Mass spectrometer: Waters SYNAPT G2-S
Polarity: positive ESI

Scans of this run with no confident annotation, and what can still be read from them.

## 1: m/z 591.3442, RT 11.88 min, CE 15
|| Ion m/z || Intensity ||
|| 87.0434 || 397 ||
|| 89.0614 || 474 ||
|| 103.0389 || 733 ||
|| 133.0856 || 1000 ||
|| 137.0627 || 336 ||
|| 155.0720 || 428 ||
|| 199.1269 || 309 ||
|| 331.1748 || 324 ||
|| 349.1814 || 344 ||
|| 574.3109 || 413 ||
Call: Likely multiply charged ion. Another ion of the same compound would help confirm this. (p = 0.90)

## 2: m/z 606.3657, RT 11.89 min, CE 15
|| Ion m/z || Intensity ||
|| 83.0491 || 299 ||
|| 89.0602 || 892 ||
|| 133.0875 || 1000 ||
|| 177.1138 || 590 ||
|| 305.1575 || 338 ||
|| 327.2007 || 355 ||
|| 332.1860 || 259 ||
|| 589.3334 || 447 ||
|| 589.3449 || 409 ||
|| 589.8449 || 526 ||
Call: Likely multiply charged ion. Another ion of the same compound would help confirm this. (p = 0.90)

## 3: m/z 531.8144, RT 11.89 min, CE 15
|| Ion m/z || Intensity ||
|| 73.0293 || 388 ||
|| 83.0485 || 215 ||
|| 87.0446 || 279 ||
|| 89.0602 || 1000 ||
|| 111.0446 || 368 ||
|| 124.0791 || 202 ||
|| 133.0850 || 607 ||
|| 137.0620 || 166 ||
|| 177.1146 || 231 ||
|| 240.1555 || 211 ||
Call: Low-mass fragments fit 89.0602 C4H9O2+, 87.0446 C4H7O2+, 73.0293 C3H5O2+.

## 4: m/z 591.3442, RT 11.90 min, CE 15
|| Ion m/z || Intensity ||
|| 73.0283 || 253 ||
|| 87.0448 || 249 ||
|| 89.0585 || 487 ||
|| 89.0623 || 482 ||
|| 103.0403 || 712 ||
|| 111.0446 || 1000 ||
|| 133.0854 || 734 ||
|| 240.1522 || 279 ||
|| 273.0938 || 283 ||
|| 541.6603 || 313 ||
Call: Likely multiply charged ion. Another ion of the same compound would help confirm this. (p = 0.90)

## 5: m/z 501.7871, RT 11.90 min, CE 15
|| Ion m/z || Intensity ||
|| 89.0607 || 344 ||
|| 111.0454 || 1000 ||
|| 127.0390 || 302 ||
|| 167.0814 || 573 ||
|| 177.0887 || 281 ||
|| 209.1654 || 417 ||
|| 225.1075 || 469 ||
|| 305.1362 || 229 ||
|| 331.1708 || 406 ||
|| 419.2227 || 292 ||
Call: Low-mass fragments fit 111.0454 C6H7O2+, 89.0607 C4H9O2+.

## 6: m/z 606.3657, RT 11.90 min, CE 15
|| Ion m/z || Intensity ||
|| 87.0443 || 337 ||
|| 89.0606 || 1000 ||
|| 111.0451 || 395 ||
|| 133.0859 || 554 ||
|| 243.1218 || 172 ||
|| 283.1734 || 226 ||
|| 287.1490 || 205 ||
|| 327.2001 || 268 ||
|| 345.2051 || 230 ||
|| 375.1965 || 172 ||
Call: Likely multiply charged ion. Another ion of the same compound would help confirm this. (p = 0.90)

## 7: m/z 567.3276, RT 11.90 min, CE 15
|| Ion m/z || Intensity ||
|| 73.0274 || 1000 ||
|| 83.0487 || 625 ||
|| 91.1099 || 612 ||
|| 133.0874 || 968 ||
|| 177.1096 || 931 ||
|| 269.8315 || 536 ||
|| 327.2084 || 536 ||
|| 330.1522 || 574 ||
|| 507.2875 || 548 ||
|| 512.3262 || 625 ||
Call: Low-mass fragments fit 73.0274 C3H5O2+. The spectrum may be mixed.

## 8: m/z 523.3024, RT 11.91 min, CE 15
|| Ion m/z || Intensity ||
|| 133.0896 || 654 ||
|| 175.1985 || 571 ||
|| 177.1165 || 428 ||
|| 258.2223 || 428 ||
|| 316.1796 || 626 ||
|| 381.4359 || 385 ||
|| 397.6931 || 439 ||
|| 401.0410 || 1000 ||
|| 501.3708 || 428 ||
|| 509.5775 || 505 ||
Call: Not annotated. The spectrum may be mixed.
